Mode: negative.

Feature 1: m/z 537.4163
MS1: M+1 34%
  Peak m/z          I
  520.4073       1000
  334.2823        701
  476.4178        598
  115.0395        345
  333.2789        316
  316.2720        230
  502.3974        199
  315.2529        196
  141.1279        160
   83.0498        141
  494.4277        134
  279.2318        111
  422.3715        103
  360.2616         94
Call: The ion is C32H57O6-. A better scan would help confirm this. Some main peaks are unassigned, so the spectrum may be mixed. Observed at 1.4 min. Energy setting: 35.

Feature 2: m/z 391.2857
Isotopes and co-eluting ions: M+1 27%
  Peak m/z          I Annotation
  391.2847       1000 C24H39O4- (precursor)
   96.9596        127
  215.1645         61 C12H23O3-
  347.2946         46 C23H39O2- loss of CO2
   61.9879         45
   59.0134         44  C2H3O2-
   80.9648         39
  169.1593         29 C11H21O-
  329.2843         24 C23H37O- loss of CH2O3
  373.2740         19 C24H37O3- loss of H2O
   79.9571         11
   57.0342         10   C3H5O-
  291.1960          8 C18H27O3-
  223.1705          7
Call: The ion is C24H39O4-. A better scan would help confirm this. Observed at 1.4 min. Energy setting: 35.

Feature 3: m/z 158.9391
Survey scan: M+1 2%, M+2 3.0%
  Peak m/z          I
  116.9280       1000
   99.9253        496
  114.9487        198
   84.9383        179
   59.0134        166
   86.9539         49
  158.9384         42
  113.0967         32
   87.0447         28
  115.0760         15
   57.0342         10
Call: Reads as inorganic or metal-containing ion. Observed at 1.4 min. Energy setting: 35.

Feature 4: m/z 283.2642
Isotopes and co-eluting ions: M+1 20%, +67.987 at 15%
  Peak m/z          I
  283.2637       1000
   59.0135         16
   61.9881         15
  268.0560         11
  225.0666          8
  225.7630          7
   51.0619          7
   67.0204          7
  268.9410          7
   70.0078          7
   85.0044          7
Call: The ion is C18H35O2-. Observed at 1.4 min. Energy setting: 35.

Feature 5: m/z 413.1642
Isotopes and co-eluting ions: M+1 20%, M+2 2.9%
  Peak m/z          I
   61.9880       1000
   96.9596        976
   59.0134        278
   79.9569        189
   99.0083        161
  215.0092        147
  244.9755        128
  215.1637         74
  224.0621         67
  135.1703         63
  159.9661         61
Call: Small ions: 99.0083 C4H3O3-, 59.0134 C2H3O2-. Observed at 1.5 min. Energy setting: 35.

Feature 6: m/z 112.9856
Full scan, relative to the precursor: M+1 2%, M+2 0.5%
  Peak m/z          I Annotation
   68.9954       1000 CF3- loss of CO2
   40.0189         41
  112.9851         12 C2F3O2- (precursor)
Call: [M-H]- of C2HF3O2; a weak lead is Trifluoroacetic acid, O=C(O)C(F)(F)F or something close to it. Likely class: Carboxylic acids and derivatives. Observed at 1.4 min. Energy setting: 35.
Candidates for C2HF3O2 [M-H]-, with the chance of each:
  49% Trifluoroacetic acid, O=C(O)C(F)(F)F
  51% not listed

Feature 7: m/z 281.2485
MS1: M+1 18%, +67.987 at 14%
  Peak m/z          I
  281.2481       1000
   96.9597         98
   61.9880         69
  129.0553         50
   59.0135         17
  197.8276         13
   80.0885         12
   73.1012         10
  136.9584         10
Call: Tentative composition C18H33O2-. A better scan would help confirm this. Observed at 1.5 min. Energy setting: 35.

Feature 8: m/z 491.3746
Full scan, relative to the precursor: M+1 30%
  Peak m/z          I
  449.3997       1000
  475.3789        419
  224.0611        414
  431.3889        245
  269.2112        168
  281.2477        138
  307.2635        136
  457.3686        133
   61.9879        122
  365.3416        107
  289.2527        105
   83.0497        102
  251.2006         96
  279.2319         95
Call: Tentative composition C30H51O5-. Another ion of the same compound would help confirm this. Observed at 1.4 min. Energy setting: 35.

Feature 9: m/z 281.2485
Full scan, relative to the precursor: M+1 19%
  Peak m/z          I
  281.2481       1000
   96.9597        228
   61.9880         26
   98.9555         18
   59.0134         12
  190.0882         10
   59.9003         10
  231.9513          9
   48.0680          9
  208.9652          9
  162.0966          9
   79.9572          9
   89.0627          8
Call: Tentative composition C18H33O2-. Observed at 1.4 min. Energy setting: 35.

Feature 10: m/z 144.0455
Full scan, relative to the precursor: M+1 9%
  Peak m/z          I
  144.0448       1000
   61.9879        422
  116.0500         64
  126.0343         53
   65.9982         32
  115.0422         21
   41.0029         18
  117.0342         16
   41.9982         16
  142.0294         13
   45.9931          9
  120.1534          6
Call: The ion is C9H6NO-. Observed at 1.5 min. Energy setting: 35.

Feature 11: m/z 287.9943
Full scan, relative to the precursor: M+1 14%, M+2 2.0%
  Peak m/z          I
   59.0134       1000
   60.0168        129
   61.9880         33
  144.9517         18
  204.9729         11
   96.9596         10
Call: Small ions: 59.0134 C2H3O2-. Candidate ion formulas, none certain: C8H8N3O5P2- (63% of fragment height). Observed at 1.5 min. Energy setting: 35.

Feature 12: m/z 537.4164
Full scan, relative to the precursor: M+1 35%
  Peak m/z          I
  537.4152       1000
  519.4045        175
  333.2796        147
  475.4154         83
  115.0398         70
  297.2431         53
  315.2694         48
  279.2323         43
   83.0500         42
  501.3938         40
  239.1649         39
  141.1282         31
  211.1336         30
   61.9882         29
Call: The ion is C32H57O6-. Observed at 1.5 min. Energy setting: 35.

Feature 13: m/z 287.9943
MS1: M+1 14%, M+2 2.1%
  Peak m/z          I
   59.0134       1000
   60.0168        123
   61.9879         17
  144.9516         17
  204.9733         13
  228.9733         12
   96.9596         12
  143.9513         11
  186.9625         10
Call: Small ions: 59.0134 C2H3O2-. Candidate ion formulas, none certain: C8H8N3O5P2- (58% of fragment height). Observed at 1.4 min. Energy setting: 35.

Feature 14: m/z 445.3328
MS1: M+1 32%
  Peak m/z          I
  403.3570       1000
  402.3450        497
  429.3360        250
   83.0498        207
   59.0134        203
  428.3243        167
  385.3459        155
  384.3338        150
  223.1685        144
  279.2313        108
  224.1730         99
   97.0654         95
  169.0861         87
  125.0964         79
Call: Tentative composition C28H45O4-. Another ion of the same compound would help confirm this. Some main peaks are unassigned, so the spectrum may be mixed. Observed at 1.3 min. Energy setting: 35.

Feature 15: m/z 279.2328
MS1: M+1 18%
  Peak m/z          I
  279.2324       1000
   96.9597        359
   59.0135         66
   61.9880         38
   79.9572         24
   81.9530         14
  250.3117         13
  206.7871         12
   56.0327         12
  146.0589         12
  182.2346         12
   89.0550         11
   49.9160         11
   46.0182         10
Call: The ion is C18H31O2-. Observed at 1.4 min. Energy setting: 35.

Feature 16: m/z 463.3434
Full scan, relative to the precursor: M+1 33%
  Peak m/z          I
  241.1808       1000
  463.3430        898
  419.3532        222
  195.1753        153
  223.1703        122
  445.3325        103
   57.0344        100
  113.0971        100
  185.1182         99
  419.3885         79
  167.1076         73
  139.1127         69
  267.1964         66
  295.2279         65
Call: Tentative composition C28H47O5-. Observed at 1.3 min. Energy setting: 35.

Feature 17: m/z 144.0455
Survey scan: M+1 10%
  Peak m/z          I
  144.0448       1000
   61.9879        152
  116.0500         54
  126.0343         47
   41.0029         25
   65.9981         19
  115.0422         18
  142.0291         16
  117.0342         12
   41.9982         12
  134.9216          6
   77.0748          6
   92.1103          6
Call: The ion is C9H6NO-. Observed at 1.4 min. Energy setting: 35.

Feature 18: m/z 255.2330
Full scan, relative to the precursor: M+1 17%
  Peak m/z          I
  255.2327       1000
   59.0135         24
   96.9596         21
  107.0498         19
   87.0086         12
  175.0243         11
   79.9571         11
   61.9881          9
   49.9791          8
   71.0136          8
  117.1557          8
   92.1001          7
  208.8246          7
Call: The ion is C16H31O2-. Observed at 1.3 min. Energy setting: 35.

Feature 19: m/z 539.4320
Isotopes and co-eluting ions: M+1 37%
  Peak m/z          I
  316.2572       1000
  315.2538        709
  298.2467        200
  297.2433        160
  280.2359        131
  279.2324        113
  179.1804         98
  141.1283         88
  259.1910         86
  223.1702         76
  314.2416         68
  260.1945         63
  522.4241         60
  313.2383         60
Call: Ion C32H59O6-, likely [M-H]- of C32H60O6; structure open. Some main peaks are unassigned, so the spectrum may be mixed. Observed at 1.4 min. Energy setting: 35.

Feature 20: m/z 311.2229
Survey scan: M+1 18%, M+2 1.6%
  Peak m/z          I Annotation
  249.2215       1000 C17H29O- loss of CH2O3
  311.2218        957 C18H31O4- (precursor)
  183.0114        888
  293.2113        350 C18H29O3- loss of H2O
  184.0191        179
  267.2319         90 C17H31O2- loss of CO2
   57.0342         64   C3H5O-
  197.0272         49
   79.9569         32
   97.0654         30
   61.9880         25
  170.0040         22
  119.0498         22
   83.0499         19
Call: A weak lead: FA 18:2;O2, C18H32O4, [M-H]-. Observed at 1.5 min. Energy setting: 35.

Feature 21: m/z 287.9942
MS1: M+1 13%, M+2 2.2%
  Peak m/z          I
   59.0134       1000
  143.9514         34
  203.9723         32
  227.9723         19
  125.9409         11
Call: Small ions: 59.0134 C2H3O2-. Candidate ion formulas, none certain: C8H8N3O5P2- (94% of fragment height). Observed at 1.3 min. Energy setting: 35.

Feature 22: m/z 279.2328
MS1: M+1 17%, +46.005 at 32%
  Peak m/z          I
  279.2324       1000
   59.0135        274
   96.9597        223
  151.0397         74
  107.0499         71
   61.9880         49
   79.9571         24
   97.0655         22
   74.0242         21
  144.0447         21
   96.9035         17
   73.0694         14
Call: The ion is C18H31O2-. May be an in-source fragment. Observed at 1.4 min. Energy setting: 35.

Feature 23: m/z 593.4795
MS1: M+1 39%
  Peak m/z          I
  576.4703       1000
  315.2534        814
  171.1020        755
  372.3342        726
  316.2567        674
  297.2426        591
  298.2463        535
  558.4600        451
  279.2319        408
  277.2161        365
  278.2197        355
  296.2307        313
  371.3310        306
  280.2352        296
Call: The ion is C36H65O6-. A better scan would help confirm this. Observed at 1.3 min. Energy setting: 35.

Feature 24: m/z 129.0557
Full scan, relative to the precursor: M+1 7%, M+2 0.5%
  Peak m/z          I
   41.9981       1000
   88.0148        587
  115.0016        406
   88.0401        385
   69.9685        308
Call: The ion is C6H9O3-. Some main peaks are unassigned, so the spectrum may be mixed. Observed at 1.5 min. Energy setting: 35.

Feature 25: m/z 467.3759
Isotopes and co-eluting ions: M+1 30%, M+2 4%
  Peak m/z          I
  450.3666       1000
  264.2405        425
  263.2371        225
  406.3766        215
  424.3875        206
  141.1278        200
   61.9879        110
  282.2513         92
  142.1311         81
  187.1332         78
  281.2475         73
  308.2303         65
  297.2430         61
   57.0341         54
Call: The ion is C28H51O5-. A better scan would help confirm this. Some main peaks are unassigned, so the spectrum may be mixed. Observed at 1.4 min. Energy setting: 35.

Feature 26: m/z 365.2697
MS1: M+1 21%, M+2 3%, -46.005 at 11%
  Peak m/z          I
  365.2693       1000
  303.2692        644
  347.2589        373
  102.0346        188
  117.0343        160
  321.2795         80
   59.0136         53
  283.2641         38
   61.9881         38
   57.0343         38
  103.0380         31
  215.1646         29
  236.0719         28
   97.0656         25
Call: The ion is C22H37O4-. Observed at 1.5 min. Energy setting: 35.

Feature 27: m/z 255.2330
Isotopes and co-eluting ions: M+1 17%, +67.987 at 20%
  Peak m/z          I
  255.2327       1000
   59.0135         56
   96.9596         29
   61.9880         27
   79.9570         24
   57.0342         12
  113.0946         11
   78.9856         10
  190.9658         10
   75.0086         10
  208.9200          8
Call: The ion is C16H31O2-. Observed at 1.4 min. Energy setting: 35.

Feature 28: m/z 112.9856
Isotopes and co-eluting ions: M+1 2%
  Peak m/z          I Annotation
   68.9954       1000 CF3- loss of CO2
   40.0189         40
  112.9851         12 C2F3O2- (precursor)
   41.0029         10
Call: [M-H]- of C2HF3O2; a weak lead is Trifluoroacetic acid, O=C(O)C(F)(F)F or something close to it. Observed at 1.5 min. Energy setting: 35.
Candidates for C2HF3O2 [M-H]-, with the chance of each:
  49% Trifluoroacetic acid, O=C(O)C(F)(F)F
  51% not listed

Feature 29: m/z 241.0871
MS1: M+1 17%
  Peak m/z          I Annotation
   59.0134       1000 C2H3O2- acetate or sugar cross-ring ion
  167.0859        236 C13H11- from *C(c1ccccc1)c1ccccc1
  165.0703         38
  241.0862         23 C15H13O3- (precursor)
   57.0342         13
   96.9596         12
Call: [M-H]- of C15H14O3, probably 2-benzhydryloxyacetic acid, O=C(O)COC(c1ccccc1)c1ccccc1. Observed at 1.4 min. Energy setting: 35.
Candidates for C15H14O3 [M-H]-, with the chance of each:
  78% 2-benzhydryloxyacetic acid, O=C(O)COC(c1ccccc1)c1ccccc1
  22% not listed

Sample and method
Sample origin: Homo sapiens
Mass spectrometer: Thermo Orbitrap Fusion Lumos Tribrid
Run details: method: HILIC negative; treatment: CD19 CAR T cell therapy; material: bone marrow serum; clinical group: leukemia, long-term responder to CD19 CAR T therapy; time: day 28 after CAR T infusion; outcome: Long-term responders
Study: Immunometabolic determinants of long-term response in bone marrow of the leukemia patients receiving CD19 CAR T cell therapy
